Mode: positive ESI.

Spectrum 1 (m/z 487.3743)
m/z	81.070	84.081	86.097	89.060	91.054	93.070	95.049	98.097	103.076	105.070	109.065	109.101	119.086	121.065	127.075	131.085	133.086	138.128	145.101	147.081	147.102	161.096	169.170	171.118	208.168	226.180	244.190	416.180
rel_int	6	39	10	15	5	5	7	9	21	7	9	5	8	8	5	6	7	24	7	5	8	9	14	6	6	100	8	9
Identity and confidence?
Tentative composition C26H51N2O6+. Eluted at 435 s.
Fragment ions: 81.070 C6H9+ | 84.081 C5H10N+ | 86.097 C5H12N+ | 91.054 C7H7+ | 93.070 C7H9+ | 95.049 C6H7O+ | 98.097 C6H12N+ | 103.076 C5H11O2+ | 105.070 C8H9+ | 109.065 C7H9O+ | 109.101 C8H13+ | 119.086 C9H11+ | 121.065 C8H9O+ | 127.075 C7H11O2+ | 131.085 C10H11+ | 138.128 C9H16N+ | 145.101 C11H13+ | 147.081 C10H11O+ | 147.102 C7H15O3+ | 161.096 C11H13O+ | 169.170 C10H21N2+ | 171.118 C13H15+ | 226.180 C13H24NO2+ | 244.190 C13H26NO3+

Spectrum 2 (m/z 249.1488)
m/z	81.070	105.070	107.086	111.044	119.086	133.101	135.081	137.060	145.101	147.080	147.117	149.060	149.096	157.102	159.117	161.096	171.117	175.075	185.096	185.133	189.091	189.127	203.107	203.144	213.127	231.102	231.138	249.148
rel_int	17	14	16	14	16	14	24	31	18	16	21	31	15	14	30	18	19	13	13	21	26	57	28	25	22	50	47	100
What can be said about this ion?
Ion C15H21O3+, likely [M+H]+ of C15H20O3; structure open. Eluted at 439 s.
Fragment ions: 81.070 C6H9+ | 105.070 C8H9+ | 107.086 C8H11+ | 111.044 C6H7O2+ | 119.086 C9H11+ | 133.101 C10H13+ | 135.081 C9H11O+ | 137.060 C8H9O2+ | 145.101 C11H13+ | 147.080 C10H11O+ | 147.117 C11H15+ | 149.060 C9H9O2+ | 149.096 C10H13O+ | 157.102 C12H13+ (C3H8O3 lost) | 159.117 C12H15+ (C3H6O3 lost) | 161.096 C11H13O+ (C4H8O2 lost) | 171.117 C13H15+ (C2H6O3 lost) | 175.075 C11H11O2+ (C4H10O lost) | 185.096 C13H13O+ (C2H8O2 lost) | 185.133 C14H17+ (CH2O2 + H2O lost) | 189.091 C12H13O2+ (C3H8O lost) | 189.127 C13H17O+ (C2H4O2 lost) | 203.107 C13H15O2+ (C2H6O lost) | 203.144 C14H19O+ (CH2O2 lost) | 213.127 C15H17O+ (2 H2O lost) | 231.138 C15H19O2+ (H2O lost) | 249.148 C15H21O3+ precursor

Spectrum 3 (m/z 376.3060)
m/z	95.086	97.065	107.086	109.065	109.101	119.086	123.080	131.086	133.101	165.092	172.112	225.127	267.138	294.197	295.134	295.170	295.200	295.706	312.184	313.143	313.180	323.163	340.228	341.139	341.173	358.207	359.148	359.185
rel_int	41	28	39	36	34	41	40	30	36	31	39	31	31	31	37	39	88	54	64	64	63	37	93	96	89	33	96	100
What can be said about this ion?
Tentative composition C20H42NO5+. This spectrum alone may not be enough to confirm it. Some main peaks are unassigned, so the spectrum may be mixed. Eluted at 442 s.

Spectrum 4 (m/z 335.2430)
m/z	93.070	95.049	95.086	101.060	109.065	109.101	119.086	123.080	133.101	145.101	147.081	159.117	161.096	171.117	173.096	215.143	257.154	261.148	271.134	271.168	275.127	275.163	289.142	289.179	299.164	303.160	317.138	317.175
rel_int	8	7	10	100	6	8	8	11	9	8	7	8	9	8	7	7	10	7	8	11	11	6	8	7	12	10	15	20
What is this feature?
Candidate ion formulas, none certain: C17H35O6+, score 0.31. Fragments with one fitting formula: 133.101 C10H13+, 123.080 C8H11O+, 119.086 C9H11+, 109.101 C8H13+, 109.065 C7H9O+, 101.060 C5H9O2+, 95.086 C7H11+, 95.049 C6H7O+, 93.070 C7H9+. Eluted at 443 s.

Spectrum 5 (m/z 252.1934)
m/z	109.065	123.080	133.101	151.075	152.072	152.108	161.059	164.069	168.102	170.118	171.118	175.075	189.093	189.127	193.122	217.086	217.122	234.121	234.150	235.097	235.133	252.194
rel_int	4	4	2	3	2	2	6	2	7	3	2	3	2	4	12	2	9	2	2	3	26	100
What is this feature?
The ion is C13H27NNaO2+. Another ion of the same compound would help confirm this. Eluted at 445 s.

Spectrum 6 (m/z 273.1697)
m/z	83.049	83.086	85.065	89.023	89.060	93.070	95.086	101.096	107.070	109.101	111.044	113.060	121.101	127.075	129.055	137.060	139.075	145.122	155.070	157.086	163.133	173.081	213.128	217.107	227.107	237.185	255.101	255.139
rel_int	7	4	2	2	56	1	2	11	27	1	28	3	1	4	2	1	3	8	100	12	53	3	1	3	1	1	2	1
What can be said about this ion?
Tentative composition C14H25O5+. Eluted at 446 s.
Chance of each structure for C14H26O6 [M+H-H2O]+: 6-[2-(2-butoxyethoxy)ethoxy]-6-oxohexanoic acid, CCCCOCCOCCOC(=O)CCCCC(=O)O, p=0.14 | none of these, p=0.86
Fragment ions: 83.049 C5H7O+ | 83.086 C6H11+ | 89.060 C4H9O2+ | 101.096 C6H13O+ | 107.070 C4H11O3+ | 111.044 C6H7O2+ | 127.075 C7H11O2+ | 145.122 C8H17O2+ | 155.070 C8H11O3+ | 157.086 C8H13O3+ | 163.133 C8H19O3+

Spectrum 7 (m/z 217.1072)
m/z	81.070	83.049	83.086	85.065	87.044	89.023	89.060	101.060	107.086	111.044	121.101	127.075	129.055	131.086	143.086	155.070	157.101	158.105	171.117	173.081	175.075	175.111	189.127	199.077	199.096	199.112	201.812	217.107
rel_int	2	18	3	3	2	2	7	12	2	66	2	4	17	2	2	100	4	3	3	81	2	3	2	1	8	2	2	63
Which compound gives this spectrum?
Tentatively Lactone G (AA-DEG), O=C1CCCCC(=O)OCCOCCO1 (C10H16O5, [M+H]+). Eluted at 446 s.
Chance of each structure for C10H16O5 [M+H]+: Lactone G (AA-DEG), O=C1CCCCC(=O)OCCOCCO1, p=0.62 | none of these, p=0.38
Fragment ions: 83.049 C5H7O+ | 89.060 C4H9O2+ | 101.060 C5H9O2+ | 111.044 C6H7O2+ | 127.075 C7H11O2+ (C3H6O3 lost) | 129.055 C6H9O3+ (C4H8O2 lost) | 155.070 C8H11O3+ (C2H6O2 lost) | 173.081 C8H13O4+ (C2H4O lost) | 199.096 C10H15O4+ (H2O lost) | 217.107 C10H17O5+ precursor

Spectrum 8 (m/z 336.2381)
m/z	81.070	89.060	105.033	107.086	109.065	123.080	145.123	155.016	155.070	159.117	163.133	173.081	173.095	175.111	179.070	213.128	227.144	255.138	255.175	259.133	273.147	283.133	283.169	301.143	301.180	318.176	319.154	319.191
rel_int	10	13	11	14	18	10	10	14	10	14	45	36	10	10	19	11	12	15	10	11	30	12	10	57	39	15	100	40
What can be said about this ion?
Tentative composition C16H34NO6+. Another ion of the same compound would help confirm this. Some main peaks are unassigned, so the spectrum may be mixed. Eluted at 447 s.

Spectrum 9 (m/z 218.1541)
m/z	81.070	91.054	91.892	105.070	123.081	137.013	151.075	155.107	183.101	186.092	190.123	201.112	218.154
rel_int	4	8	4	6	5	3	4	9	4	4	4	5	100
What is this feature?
The ion is C14H20NO+. A better scan would help confirm this. Eluted at 450 s.

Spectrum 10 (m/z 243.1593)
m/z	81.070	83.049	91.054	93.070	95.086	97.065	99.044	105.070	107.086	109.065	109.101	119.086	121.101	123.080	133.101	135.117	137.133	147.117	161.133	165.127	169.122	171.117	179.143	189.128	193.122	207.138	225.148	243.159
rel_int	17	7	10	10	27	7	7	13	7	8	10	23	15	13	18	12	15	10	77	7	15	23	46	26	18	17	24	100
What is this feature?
Ion C13H23O4+, likely [M+H]+ of C13H22O4; structure open. Likely class: Fatty Acyls. Eluted at 462 s.
Fragment ions: 81.070 C6H9+ | 83.049 C5H7O+ | 91.054 C7H7+ | 93.070 C7H9+ | 95.086 C7H11+ | 97.065 C6H9O+ | 99.044 C5H7O2+ | 105.070 C8H9+ | 107.086 C8H11+ | 109.065 C7H9O+ | 109.101 C8H13+ | 119.086 C9H11+ | 121.101 C9H13+ | 123.080 C8H11O+ | 133.101 C10H13+ | 135.117 C10H15+ | 137.133 C10H17+ | 147.117 C11H15+ (C2H8O4 lost) | 161.133 C12H17+ (CH6O4 lost) | 165.127 C11H17O+ (C2H6O3 lost) | 169.122 C10H17O2+ (C3H6O2 lost) | 171.117 C13H15+ (H8O4 lost) | 179.143 C12H19O+ (CH2O2 + H2O lost) | 189.128 C13H17O+ (3 H2O lost) | 193.122 C12H17O2+ (CH6O2 lost) | 207.138 C13H19O2+ (2 H2O lost) | 225.148 C13H21O3+ (H2O lost) | 243.159 C13H23O4+ precursor

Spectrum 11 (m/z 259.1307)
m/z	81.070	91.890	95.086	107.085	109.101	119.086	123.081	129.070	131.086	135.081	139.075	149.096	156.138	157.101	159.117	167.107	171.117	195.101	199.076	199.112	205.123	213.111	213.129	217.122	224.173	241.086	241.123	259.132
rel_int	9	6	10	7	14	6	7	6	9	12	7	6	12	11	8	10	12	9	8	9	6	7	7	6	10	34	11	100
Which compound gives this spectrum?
Ion C14H20NaO3+, likely [M+Na]+ of C14H20O3; structure open. Another ion of the same compound would help confirm this. Eluted at 465 s.
Fragment ions: 81.070 C6H9+ | 95.086 C7H11+ | 107.085 C8H11+ | 109.101 C8H13+ | 119.086 C9H11+ | 123.081 C8H11O+ | 129.070 C10H9+ | 131.086 C10H11+ | 135.081 C9H11O+ | 139.075 C8H11O2+ | 149.096 C10H13O+ | 157.101 C12H13+ | 159.117 C12H15+ | 167.107 C10H15O2+ (C4H5NaO lost) | 171.117 C13H15+ (CH5NaO3 lost) | 195.101 C11H15O3+ (C3H5Na lost) | 199.112 C14H15O+ (H5NaO2 lost) | 205.123 C13H17O2+ (CH3NaO lost) | 217.122 C14H17O2+ (H3NaO lost) | 259.132 C14H20NaO3+ precursor

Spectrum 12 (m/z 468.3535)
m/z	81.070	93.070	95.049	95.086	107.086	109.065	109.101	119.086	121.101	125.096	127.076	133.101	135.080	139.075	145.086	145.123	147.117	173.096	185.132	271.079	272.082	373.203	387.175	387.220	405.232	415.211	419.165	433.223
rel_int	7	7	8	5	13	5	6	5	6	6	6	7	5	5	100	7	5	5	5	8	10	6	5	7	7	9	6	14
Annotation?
Candidate ion formulas, none certain: C23H50NO8+, score 0.39. Fragments with one fitting formula: 145.123 C8H17O2+, 145.086 C7H13O3+, 133.101 C10H13+, 127.076 C7H11O2+, 125.096 C8H13O+, 121.101 C9H13+, 119.086 C9H11+, 109.101 C8H13+, 107.086 C8H11+, 95.086 C7H11+, 95.049 C6H7O+, 93.070 C7H9+, 81.070 C6H9+. Eluted at 465 s.

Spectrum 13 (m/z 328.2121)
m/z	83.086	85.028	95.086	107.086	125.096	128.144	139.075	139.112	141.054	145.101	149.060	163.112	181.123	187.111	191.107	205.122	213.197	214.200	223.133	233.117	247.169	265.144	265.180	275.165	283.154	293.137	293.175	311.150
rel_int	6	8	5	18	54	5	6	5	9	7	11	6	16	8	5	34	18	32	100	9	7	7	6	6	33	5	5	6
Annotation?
Ion C17H30NO5+, likely [M+NH4]+ of C17H26O5; structure open. Eluted at 473 s.
Fragment ions: 83.086 C6H11+ | 85.028 C4H5O2+ | 95.086 C7H11+ | 107.086 C8H11+ | 125.096 C8H13O+ | 139.075 C8H11O2+ | 139.112 C9H15O+ | 141.054 C7H9O3+ | 145.101 C11H13+ | 149.060 C9H9O2+ | 163.112 C11H15O+ | 181.123 C11H17O2+ | 223.133 C13H19O3+ | 233.117 C14H17O3+ (C3H13NO2 lost) | 247.169 C16H23O2+ (CH7NO3 lost) | 265.144 C15H21O4+ (C2H9NO lost) | 265.180 C16H25O3+ (CH5NO2 lost) | 275.165 C17H23O3+ (2 H2O + NH3 lost) | 283.154 C15H23O5+ (C2H7N lost) | 293.175 C17H25O4+ (H2O + NH3 lost)

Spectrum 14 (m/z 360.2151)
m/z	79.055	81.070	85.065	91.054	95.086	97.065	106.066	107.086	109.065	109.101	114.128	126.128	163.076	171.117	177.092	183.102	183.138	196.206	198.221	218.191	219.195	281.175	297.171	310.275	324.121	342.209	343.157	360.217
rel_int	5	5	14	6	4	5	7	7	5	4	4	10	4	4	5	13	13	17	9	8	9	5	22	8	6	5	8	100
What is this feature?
Fragments with one fitting formula: 171.117 C13H15+, 126.128 C8H16N+, 114.128 C7H16N+, 109.101 C8H13+, 109.065 C7H9O+, 107.086 C8H11+, 97.065 C6H9O+, 95.086 C7H11+, 91.054 C7H7+, 85.065 C5H9O+, 81.070 C6H9+, 79.055 C6H7+. Possible markers: 91.054 (benzyl or tropylium). Eluted at 478 s.

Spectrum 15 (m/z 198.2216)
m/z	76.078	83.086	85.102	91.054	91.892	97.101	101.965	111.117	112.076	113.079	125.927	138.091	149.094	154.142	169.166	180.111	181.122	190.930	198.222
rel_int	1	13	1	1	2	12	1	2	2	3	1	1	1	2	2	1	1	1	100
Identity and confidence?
The ion is C13H28N+. A better scan would help confirm this. Eluted at 479 s.
Fragment ions: 83.086 C6H11+ | 85.102 C6H13+ | 97.101 C7H13+ | 111.117 C8H15+ (C5H13N lost) | 198.222 C13H28N+ precursor

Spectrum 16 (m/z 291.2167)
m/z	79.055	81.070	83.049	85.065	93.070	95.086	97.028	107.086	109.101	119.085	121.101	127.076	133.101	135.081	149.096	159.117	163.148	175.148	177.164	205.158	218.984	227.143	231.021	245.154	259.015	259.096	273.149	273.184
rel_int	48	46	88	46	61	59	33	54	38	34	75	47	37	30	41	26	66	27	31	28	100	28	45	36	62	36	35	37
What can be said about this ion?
Tentative composition C15H31O5+. Eluted at 482 s.
Fragment ions: 79.055 C6H7+ | 81.070 C6H9+ | 83.049 C5H7O+ | 85.065 C5H9O+ | 93.070 C7H9+ | 95.086 C7H11+ | 97.028 C5H5O2+ | 107.086 C8H11+ | 109.101 C8H13+ | 119.085 C9H11+ | 121.101 C9H13+ | 127.076 C7H11O2+ | 133.101 C10H13+ | 135.081 C9H11O+ | 149.096 C10H13O+ | 159.117 C12H15+ | 163.148 C12H19+ | 175.148 C13H19+ | 177.164 C13H21+ | 205.158 C14H21O+ (CH10O4 lost)

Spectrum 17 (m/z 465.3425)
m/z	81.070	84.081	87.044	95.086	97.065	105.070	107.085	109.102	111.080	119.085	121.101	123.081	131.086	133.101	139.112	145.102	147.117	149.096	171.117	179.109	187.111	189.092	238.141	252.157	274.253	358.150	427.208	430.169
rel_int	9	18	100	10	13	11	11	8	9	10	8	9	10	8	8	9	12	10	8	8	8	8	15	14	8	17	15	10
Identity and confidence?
Fragments with one fitting formula: 171.117 C13H15+, 149.096 C10H13O+, 147.117 C11H15+, 145.102 C11H13+, 139.112 C9H15O+, 133.101 C10H13+, 131.086 C10H11+, 123.081 C8H11O+, 121.101 C9H13+, 119.085 C9H11+, 111.080 C7H11O+, 109.102 C8H13+, 107.085 C8H11+, 105.070 C8H9+, 97.065 C6H9O+, 95.086 C7H11+, 87.044 C4H7O2+, 84.081 C5H10N+, 81.070 C6H9+. Possible markers: 84.081 (lysine or pipecolate immonium). Eluted at 487 s.

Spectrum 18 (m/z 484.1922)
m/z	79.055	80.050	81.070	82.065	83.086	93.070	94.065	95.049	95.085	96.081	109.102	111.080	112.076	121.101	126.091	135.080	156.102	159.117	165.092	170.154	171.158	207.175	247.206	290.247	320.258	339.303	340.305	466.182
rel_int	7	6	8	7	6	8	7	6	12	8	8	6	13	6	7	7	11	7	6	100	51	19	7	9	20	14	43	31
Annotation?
Mass differences fit H2O to 466.182. Fragments with one fitting formula: 170.154 C10H20NO+, 165.092 C10H13O2+, 159.117 C12H15+, 156.102 C8H14NO2+, 135.080 C9H11O+, 126.091 C7H12NO+, 121.101 C9H13+, 112.076 C6H10NO+, 111.080 C7H11O+, 109.102 C8H13+, 96.081 C6H10N+, 95.085 C7H11+, 95.049 C6H7O+, 94.065 C6H8N+, 93.070 C7H9+, 83.086 C6H11+, 82.065 C5H8N+, 81.070 C6H9+, 80.050 C5H6N+, 79.055 C6H7+. Eluted at 489 s.

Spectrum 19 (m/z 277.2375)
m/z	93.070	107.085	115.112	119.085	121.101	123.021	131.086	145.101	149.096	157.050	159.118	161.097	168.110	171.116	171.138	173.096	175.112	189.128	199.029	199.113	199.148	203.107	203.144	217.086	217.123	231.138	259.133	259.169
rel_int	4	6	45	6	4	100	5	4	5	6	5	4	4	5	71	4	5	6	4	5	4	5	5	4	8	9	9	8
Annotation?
Fragments with one fitting formula: 115.112 C7H15O+. Eluted at 489 s.

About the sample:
Source given for the study: Ocean Environmental Samples
MS platform: Q Exactive
Method: Q Exactive LC-MS
Study: 220420 PlumesBlooms EnvMetabOrbi
